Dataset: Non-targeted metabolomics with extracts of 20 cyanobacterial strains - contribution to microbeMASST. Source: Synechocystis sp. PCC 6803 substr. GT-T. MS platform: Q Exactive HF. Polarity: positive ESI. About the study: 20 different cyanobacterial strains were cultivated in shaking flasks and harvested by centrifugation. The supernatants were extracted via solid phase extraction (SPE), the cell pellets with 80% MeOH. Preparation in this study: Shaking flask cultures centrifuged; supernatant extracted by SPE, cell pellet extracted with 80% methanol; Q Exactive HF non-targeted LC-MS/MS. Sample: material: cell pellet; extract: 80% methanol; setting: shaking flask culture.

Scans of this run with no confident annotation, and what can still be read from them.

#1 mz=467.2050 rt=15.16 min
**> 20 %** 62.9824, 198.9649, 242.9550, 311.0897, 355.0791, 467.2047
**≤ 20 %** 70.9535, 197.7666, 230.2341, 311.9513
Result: Candidate ion formulas, none certain: C22H36KO8+ (score 0.14, explains 74%). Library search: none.

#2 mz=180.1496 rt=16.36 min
**> 20 %** 180.1496 [C10H18N3+ precursor]
**≤ 20 %** 56.0499 [C3H6N+], 68.0500 [C4H6N+], 70.0655 [C4H8N+], 73.0474, 83.0607 [C4H7N2+], 95.0607 [C5H7N2+], 96.0640, 96.0811 [C6H10N+], 97.0764 [C5H9N2+], 99.0923 [C5H11N2+], 107.0604 [C6H7N2+], 111.0919 [C6H11N2+], 112.0874 [C5H10N3+], 124.0870 [C6H10N3+], 126.1150, 137.0824, 137.1079 [C8H13N2+], 138.0866, 138.1023 [C7H12N3+], 153.1027, 158.1305, 163.0849
Result: Ion formula probably C10H18N3+. This spectrum alone may not be enough to confirm it. (p = 0.84)

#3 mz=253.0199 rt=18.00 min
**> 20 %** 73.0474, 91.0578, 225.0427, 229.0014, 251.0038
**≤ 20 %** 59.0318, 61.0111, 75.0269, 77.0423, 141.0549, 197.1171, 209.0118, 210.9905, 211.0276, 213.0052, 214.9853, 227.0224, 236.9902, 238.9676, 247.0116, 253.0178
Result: Likely iron adduct ion: FeC7H17O4S+. (p = 0.92)
